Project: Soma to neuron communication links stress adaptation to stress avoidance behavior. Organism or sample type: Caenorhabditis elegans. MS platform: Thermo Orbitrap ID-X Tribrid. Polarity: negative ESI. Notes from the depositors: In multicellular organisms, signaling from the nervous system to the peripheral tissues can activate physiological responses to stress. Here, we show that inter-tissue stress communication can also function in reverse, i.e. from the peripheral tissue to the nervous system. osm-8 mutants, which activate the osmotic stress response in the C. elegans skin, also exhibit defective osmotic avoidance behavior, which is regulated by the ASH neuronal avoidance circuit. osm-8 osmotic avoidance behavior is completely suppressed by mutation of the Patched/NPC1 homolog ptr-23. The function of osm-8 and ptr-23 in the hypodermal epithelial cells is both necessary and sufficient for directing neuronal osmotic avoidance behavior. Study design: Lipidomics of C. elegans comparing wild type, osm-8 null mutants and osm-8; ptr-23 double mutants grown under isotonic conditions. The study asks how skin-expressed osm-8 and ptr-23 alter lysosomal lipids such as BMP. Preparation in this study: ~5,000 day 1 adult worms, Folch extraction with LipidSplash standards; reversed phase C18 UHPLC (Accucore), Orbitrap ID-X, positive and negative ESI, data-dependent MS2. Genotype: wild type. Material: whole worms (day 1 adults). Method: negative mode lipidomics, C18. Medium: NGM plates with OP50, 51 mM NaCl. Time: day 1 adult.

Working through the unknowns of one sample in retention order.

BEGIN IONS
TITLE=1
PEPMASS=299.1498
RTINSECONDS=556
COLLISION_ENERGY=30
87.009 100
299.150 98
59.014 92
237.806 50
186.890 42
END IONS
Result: Ion formula C15H23O6-; adduct and structure open. This scan alone may not settle the call. The spectrum may be mixed.

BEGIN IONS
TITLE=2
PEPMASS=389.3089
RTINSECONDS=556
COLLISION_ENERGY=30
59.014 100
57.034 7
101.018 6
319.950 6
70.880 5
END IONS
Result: Formula candidates: C22H45O3S- 0.23. The spectrum may be mixed.

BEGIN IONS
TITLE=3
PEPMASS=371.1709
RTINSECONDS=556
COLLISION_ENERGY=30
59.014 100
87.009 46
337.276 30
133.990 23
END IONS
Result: Fragment formulas: 87.009 C3H3O3-, 59.014 C2H3O2-. Tentative composition C18H27O8-. The spectrum may be mixed.

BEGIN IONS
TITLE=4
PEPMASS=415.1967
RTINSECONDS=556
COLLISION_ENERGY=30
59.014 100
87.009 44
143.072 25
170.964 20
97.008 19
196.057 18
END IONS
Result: Tentative composition C20H31O9-. The spectrum may be mixed.

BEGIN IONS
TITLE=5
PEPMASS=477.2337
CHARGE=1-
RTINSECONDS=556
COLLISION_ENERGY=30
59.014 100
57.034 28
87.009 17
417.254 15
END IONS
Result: Fragment formulas: 87.009 C3H3O3-, 59.014 C2H3O2-, 57.034 C3H5O-. Tentative composition C22H37O11-. The spectrum may be mixed.

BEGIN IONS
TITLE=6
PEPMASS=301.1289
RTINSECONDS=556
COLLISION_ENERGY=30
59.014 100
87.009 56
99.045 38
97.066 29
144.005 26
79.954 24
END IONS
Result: Assigned ions: 87.009 C3H3O3-, 59.014 C2H3O2-. Tentative composition C14H21O7-. The spectrum may be mixed.

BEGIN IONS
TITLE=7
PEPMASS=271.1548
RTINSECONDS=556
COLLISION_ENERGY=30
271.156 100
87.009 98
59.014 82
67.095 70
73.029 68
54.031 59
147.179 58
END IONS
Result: Tentative composition C14H23O5-. This scan alone may not settle the call. The spectrum may be mixed.

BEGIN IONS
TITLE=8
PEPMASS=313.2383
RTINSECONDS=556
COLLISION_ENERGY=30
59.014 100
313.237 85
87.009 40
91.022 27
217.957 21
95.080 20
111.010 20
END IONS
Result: Fragments: 87.009 C3H3O3-, 59.014 C2H3O2-. Tentative composition C18H33O4-. The spectrum may be mixed.

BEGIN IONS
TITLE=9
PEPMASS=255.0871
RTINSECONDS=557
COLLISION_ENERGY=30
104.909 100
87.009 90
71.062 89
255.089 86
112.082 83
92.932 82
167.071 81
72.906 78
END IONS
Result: Tentative composition C12H15O6-. This scan alone may not settle the call. The spectrum may be mixed.

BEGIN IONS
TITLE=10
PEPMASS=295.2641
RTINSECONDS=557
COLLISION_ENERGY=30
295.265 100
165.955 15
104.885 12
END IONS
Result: Tentative composition C19H35O2-. This scan alone may not settle the call. The spectrum may be mixed.

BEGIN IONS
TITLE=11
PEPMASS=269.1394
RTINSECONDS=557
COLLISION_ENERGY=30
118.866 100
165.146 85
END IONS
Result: Tentative composition C14H21O5-. This scan alone may not settle the call. The spectrum may be mixed.

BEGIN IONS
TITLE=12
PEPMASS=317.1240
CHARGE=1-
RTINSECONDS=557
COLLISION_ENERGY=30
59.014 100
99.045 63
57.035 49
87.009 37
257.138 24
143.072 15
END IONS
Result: Assigned ions: 99.045 C5H7O2-, 59.014 C2H3O2-, 57.035 C3H5O-. Tentative composition C14H21O8-. The spectrum may be mixed.

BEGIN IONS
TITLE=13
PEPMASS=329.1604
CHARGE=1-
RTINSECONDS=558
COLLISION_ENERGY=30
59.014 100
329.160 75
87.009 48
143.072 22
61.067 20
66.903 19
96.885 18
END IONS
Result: Tentative composition C16H25O7-. This scan alone may not settle the call. The spectrum may be mixed.

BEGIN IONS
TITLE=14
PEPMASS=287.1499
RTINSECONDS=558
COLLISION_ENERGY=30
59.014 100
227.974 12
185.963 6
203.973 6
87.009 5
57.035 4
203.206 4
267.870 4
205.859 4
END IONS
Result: Main product ions: 87.009 C3H3O3-, 59.014 C2H3O2-, 57.035 C3H5O-. Tentative composition C14H23O6-. The spectrum may be mixed.

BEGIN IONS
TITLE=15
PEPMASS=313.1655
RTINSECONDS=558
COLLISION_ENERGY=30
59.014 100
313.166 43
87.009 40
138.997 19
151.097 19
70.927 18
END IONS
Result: Tentative composition C16H25O6-. This scan alone may not settle the call. The spectrum may be mixed.

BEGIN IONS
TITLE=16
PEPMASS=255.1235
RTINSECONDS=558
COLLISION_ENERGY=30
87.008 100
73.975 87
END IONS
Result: Ion formula C13H19O5-; adduct and structure open. This scan alone may not settle the call. The spectrum may be mixed.

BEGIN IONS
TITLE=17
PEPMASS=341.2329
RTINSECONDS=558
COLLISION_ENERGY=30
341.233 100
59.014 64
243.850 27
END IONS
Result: Ion formula C19H33O5-; adduct and structure open. This scan alone may not settle the call. The spectrum may be mixed.

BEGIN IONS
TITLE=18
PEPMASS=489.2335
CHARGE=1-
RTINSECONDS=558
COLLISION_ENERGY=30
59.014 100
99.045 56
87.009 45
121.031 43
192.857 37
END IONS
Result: Tentative composition C23H37O11-. This scan alone may not settle the call. The spectrum may be mixed.

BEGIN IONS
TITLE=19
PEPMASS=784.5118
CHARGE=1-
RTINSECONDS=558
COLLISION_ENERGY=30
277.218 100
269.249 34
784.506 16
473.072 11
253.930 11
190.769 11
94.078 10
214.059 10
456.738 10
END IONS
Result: Fragments: 277.218 C18H29O2-, 269.249 C17H33O2-. Tentatively the lipid PS 36:3 (C42H76NO10P, [M-H]-).

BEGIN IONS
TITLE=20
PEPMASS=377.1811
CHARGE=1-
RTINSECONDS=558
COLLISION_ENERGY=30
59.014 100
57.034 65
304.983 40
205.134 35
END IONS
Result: Peaks explained: 59.014 C2H3O2-, 57.034 C3H5O-. Tentative composition C17H29O9-.

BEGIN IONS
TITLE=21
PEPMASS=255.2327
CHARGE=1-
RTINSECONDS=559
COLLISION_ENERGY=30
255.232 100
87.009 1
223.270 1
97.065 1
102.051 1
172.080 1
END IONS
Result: Tentative composition C16H31O2-. Possibly formed in the source.

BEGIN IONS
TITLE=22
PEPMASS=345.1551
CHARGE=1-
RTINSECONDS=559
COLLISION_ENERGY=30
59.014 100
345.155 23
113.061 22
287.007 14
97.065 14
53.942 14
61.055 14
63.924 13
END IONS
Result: Peaks explained: 113.061 C6H9O2-, 97.065 C6H9O-, 59.014 C2H3O2-. Tentative composition C16H25O8-.

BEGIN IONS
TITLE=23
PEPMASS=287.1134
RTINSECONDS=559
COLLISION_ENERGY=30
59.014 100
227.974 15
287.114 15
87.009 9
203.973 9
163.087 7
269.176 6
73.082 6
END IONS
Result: Assigned ions: 87.009 C3H3O3-, 59.014 C2H3O2-. Tentative composition C13H19O7-. The spectrum may be mixed.

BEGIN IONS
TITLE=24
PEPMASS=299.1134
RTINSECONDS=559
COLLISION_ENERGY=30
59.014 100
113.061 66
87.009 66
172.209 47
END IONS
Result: Fragment formulas: 113.061 C6H9O2-, 59.014 C2H3O2-. Tentative composition C14H19O7-. The spectrum may be mixed.

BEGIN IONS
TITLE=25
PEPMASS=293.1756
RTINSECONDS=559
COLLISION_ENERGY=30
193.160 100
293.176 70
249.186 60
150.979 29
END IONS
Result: Losses from the precursor: CO2 to 249.186. Assigned ions: 249.186 C16H25O2-, 193.160 C13H21O-. Ion C17H25O4-, likely [M-H]- of C17H26O4; structure open.

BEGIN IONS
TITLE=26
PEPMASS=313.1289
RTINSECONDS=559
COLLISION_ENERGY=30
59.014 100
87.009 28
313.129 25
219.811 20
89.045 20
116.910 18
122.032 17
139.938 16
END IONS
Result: Tentative composition C15H21O7-. This scan alone may not settle the call. The spectrum may be mixed.

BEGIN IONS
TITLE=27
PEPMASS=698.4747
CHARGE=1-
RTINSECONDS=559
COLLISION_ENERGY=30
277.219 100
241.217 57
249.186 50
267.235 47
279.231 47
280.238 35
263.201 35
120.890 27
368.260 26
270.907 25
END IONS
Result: Ion formula C38H69NO8P-; adduct and structure open. This scan alone may not settle the call.

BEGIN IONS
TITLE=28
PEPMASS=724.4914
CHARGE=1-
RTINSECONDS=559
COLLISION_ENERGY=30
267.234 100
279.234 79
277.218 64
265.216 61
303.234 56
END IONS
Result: Assigned ions: 303.234 C20H31O2-, 279.234 C18H31O2-, 265.216 C17H29O2-. Ion formula C40H71NO8P-; adduct and structure open. Likely class: Glycerophospholipids.

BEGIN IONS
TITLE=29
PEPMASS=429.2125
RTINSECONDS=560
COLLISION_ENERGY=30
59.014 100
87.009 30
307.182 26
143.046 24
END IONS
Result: Fragment formulas: 87.009 C3H3O3-, 59.014 C2H3O2-. Tentative composition C21H33O9-. The spectrum may be mixed.

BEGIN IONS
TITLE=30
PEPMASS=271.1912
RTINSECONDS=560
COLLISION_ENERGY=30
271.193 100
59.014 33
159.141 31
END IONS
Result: Ion formula C15H27O4-; adduct and structure open. This scan alone may not settle the call. The spectrum may be mixed.
